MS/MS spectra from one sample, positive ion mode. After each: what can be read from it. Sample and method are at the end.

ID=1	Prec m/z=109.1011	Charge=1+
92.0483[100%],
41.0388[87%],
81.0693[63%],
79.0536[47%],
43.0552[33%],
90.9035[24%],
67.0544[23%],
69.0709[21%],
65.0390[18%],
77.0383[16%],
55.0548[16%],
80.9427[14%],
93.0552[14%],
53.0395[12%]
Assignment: The ion is C8H13+. Confidence 0.95.
Annotated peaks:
  41.0388 C3H5+ (C5H8 lost)
  43.0552 C3H7+ (C5H6 lost)
  53.0395 C4H5+ (C4H8 lost)
  55.0548 C4H7+ (C4H6 lost)
  65.0390 C5H5+ (C3H8 lost)
  67.0544 C5H7+ (C3H6 lost)
  69.0709 C5H9+ (C3H4 lost)
  79.0536 C6H7+ (C2H6 lost)
  81.0693 C6H9+ (C2H4 lost)

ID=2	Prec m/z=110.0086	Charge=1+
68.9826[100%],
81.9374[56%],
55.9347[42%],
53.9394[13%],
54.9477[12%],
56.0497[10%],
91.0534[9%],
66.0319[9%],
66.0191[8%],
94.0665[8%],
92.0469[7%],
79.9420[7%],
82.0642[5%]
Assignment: Reads as inorganic or metal-containing ion. Confidence 0.80.

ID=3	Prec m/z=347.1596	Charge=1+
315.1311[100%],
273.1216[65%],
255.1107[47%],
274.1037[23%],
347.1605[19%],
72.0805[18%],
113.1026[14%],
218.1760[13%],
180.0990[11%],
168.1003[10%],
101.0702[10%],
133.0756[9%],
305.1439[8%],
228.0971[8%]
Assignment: Tentative composition C18H23N2O5+. Confidence 0.52.
Annotated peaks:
  72.0805 C4H10N+
  101.0702 C4H9N2O+
  133.0756 C8H9N2+
  168.1003 C9H14NO2+
  255.1107 C15H15N2O2+ (C3H8O3 lost)
  273.1216 C15H17N2O3+ (C3H6O2 lost)
  315.1311 C17H19N2O4+ (CH4O lost)
  347.1605 precursor

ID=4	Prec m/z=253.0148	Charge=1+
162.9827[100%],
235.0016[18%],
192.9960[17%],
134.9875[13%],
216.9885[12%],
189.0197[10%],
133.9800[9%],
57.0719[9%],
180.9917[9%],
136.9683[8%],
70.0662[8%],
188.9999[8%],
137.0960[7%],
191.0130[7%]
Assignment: Probably not a sample metabolite as such: iron adduct ion, FeC11H12NONa+. Confidence 0.81.

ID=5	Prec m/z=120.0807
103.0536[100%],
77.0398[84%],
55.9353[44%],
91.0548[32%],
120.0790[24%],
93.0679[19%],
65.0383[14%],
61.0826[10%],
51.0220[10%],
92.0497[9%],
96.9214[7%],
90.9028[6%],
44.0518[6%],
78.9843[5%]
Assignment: Tentative composition C8H10N+. This ion alone may not settle the call.

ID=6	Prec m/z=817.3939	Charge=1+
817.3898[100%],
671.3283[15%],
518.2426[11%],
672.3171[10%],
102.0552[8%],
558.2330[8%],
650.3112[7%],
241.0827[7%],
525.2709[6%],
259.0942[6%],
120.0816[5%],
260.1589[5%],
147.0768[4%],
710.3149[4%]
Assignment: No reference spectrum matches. Formula: undetermined. Small ions: 120.0816 C8H10N+, 102.0552 C4H8NO2+.

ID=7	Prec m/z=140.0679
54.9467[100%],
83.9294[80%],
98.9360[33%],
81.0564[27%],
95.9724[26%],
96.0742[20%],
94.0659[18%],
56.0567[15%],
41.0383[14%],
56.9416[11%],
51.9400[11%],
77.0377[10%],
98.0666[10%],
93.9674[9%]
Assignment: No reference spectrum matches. Formula: undetermined. Small ions: 41.0383 C3H5+.

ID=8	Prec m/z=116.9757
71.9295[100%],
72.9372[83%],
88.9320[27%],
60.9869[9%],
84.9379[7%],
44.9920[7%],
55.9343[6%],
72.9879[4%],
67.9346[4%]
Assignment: Reads as inorganic or metal-containing ion. Confidence 0.80.

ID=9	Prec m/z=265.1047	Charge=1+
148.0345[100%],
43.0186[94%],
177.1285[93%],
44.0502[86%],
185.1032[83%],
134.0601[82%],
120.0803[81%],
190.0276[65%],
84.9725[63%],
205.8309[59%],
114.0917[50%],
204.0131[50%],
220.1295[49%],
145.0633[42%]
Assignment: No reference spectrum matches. Formula: undetermined. Small ions: 120.0803 C8H10N+, 114.0917 C6H12NO+, 44.0502 C2H6N+, 43.0186 C2H3O+.

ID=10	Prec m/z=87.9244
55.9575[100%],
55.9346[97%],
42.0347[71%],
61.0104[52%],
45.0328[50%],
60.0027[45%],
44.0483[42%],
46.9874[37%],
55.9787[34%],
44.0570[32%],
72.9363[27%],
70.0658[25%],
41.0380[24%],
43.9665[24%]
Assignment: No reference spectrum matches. Formula: undetermined.

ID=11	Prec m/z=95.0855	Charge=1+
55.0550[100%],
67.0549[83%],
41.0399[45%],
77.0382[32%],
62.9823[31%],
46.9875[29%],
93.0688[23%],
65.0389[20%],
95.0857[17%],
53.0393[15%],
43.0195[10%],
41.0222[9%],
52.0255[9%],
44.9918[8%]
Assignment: Tentative composition C7H11+. This spectrum alone may not be enough to confirm it. Confidence 0.81.
Annotated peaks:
  53.0393 C4H5+ (C3H6 lost)
  55.0550 C4H7+ (C3H4 lost)
  65.0389 C5H5+ (C2H6 lost)
  67.0549 C5H7+ (C2H4 lost)
  95.0857 precursor

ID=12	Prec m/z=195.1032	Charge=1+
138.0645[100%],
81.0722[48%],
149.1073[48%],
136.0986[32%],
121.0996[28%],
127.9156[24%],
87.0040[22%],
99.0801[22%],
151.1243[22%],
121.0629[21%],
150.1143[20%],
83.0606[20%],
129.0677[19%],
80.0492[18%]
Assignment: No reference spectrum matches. Formula: undetermined.

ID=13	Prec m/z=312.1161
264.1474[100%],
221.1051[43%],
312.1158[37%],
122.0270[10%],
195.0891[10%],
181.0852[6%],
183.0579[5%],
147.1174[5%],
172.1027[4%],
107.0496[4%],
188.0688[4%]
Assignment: Likely 6-piperazin-1-ylbenzo[b][1,4]benzothiazepine 11-oxide, O=S1c2ccccc2N=C(N2CCNCC2)c2ccccc21 (C17H17N3OS, [M+H]+). Confidence 0.72.
Structure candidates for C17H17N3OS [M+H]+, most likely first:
  72% 6-piperazin-1-ylbenzo[b][1,4]benzothiazepine 11-oxide, O=S1c2ccccc2N=C(N2CCNCC2)c2ccccc21
  28% other
Annotated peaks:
  107.0496 C7H7O+
  147.1174 C11H15+
  183.0579 C8H11N2OS+
  221.1051 C15H13N2+ (C2H5NOS lost)
  264.1474 C17H18N3+ (OS lost)
  312.1158 precursor

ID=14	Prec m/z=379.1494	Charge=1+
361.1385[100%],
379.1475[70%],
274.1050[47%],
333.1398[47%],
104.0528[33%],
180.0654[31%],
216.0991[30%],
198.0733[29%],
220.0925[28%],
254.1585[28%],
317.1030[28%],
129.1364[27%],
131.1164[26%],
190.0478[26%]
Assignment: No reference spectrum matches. Formula candidates: C16H24N2NaO7+ 0.08. Mass differences fit H2O to 361.1385.

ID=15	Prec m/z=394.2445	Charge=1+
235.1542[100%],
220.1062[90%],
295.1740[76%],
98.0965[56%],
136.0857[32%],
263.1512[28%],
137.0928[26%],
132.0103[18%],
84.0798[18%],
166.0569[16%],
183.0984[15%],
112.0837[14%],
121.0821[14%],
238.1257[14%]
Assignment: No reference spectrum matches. Formula: undetermined. Small ions: 98.0965 C6H12N+, 84.0798 C5H10N+.

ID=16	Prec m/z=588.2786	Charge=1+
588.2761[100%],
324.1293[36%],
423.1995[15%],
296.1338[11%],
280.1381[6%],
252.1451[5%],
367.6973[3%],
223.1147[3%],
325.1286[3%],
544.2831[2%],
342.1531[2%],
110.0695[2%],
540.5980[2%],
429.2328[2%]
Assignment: Ion C27H38N7O8+, likely [M+H]+ of C27H37N7O8; structure open. This scan alone may not settle the call. Confidence 0.74.
Annotated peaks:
  324.1293 C13H18N5O5+
  429.2328 C19H33N4O7+
  544.2831 C26H38N7O6+ (CO2 lost)
  588.2761 precursor

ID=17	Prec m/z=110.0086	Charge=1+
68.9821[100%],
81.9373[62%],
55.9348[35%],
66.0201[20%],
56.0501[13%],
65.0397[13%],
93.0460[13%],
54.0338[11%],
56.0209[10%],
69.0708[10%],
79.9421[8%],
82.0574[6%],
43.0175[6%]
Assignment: Reads as inorganic or metal-containing ion. Confidence 0.80.

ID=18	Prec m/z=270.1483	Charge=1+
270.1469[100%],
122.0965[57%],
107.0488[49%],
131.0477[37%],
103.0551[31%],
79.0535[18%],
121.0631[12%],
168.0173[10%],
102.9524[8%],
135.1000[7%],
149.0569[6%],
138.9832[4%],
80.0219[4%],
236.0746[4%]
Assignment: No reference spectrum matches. Formula candidates: C9H24N3O4S+ 0.13. Small ions: 135.1000 C6H15O3+, 122.0965 C8H12N+, 103.0551 C8H7+.

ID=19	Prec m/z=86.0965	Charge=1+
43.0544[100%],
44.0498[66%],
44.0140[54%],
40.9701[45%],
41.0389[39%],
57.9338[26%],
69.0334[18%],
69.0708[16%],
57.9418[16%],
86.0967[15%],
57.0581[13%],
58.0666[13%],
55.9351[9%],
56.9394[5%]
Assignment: Tentative composition C5H12N+. This spectrum alone may not be enough to confirm it. Confidence 0.53.
Annotated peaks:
  41.0389 C3H5+ (C2H7N lost)
  43.0544 C3H7+ (C2H5N lost)
  44.0498 C2H6N+ (C3H6 lost)
  69.0708 C5H9+ (NH3 lost)
  86.0967 precursor

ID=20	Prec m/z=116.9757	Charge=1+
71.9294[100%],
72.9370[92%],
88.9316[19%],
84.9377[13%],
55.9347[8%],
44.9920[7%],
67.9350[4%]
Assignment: Reads as inorganic or metal-containing ion. Confidence 0.80.

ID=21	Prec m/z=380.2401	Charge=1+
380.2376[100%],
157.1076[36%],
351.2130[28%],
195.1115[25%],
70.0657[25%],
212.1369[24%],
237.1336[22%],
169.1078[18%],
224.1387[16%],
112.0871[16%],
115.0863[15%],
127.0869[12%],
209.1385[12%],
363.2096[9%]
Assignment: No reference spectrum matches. Formula: undetermined. Small ions: 127.0869 C6H11N2O+, 115.0863 C5H11N2O+, 70.0657 C4H8N+.

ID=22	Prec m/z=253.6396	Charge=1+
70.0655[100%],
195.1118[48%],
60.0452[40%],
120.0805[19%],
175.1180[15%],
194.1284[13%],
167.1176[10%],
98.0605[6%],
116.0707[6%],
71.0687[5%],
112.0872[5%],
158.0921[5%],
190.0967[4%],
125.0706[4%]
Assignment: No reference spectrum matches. Formula: undetermined.

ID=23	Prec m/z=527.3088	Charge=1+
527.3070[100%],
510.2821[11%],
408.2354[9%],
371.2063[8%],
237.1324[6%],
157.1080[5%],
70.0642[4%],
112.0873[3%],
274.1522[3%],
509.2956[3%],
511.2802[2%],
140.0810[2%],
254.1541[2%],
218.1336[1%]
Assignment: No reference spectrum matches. Formula: undetermined. Mass differences fit NH3 to 510.2821, H2O to 509.2956. Small ions: 70.0642 C4H8N+.

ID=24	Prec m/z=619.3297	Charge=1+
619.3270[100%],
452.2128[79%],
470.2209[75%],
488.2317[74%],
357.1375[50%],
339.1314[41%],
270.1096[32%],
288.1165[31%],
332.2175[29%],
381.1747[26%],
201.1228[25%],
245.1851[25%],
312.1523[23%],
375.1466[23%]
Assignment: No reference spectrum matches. Formula: undetermined.

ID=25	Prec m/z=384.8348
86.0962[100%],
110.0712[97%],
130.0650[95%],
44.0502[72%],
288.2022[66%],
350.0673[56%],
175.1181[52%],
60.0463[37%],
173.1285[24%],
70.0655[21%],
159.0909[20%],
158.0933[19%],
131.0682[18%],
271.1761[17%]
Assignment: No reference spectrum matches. Formula: undetermined. Small ions: 159.0909 C10H11N2+, 130.0650 C9H8N+, 86.0962 C5H12N+, 70.0655 C4H8N+, 44.0502 C2H6N+.

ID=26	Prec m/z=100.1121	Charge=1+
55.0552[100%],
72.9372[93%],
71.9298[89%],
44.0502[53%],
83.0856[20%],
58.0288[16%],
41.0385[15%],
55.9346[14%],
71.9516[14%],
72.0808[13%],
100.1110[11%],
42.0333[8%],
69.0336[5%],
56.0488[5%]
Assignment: Ion C6H14N+, likely [M+H]+ of C6H13N; structure open.

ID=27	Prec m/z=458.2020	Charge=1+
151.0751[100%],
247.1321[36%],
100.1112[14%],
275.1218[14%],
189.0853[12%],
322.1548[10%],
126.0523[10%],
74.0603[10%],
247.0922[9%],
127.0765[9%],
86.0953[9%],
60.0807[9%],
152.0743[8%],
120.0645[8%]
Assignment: Tentative composition C21H32NO10+. Confidence 0.57.
Structure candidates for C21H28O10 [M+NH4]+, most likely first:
  14% gamma-CEHC glucuronide, Cc1c(OC2OC(C(=O)O)C(O)C(O)C2O)cc2c(c1C)OC(C)(CCC(=O)O)CC2
  86% other
Annotated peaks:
  151.0751 C9H11O2+
  247.1321 C15H19O3+

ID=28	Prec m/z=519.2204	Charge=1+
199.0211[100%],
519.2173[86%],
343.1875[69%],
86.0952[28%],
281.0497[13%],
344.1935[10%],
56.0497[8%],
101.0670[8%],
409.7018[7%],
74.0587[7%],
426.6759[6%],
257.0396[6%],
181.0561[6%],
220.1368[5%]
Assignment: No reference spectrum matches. Formula: undetermined. Mass differences fit C6H8O6 to 343.1875. Small ions: 86.0952 C5H12N+, 74.0587 C3H8NO+, 56.0497 C3H6N+.

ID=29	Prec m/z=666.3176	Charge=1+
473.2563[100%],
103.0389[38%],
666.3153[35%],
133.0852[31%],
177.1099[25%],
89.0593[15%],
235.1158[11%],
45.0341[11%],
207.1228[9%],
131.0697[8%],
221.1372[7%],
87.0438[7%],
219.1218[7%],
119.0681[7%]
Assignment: Ion C26H52NO18+, likely [M+NH4]+ of C26H48O18; structure open. Likely class: Organooxygen compounds. Confidence 0.71.
Structure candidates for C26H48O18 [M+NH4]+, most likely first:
  16% O=C(COCCOCCOCCOCCOCCOCCOCCOCCOCCO)OC1OC(C(=O)O)C(O)C(O)C1O (in silico)
  84% other
Annotated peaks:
  45.0341 C2H5O+
  87.0438 C4H7O2+
  89.0593 C4H9O2+
  103.0389 C4H7O3+
  131.0697 C6H11O3+
  133.0852 C6H13O3+
  207.1228 C9H19O5+
  219.1218 C10H19O5+
  221.1372 C10H21O5+
  235.1158 C10H19O6+
  473.2563 C20H41O12+
  666.3153 precursor

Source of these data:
Sample origin: Homo sapiens
Acquired on: 6545 Q-TOF LC/MS
Project: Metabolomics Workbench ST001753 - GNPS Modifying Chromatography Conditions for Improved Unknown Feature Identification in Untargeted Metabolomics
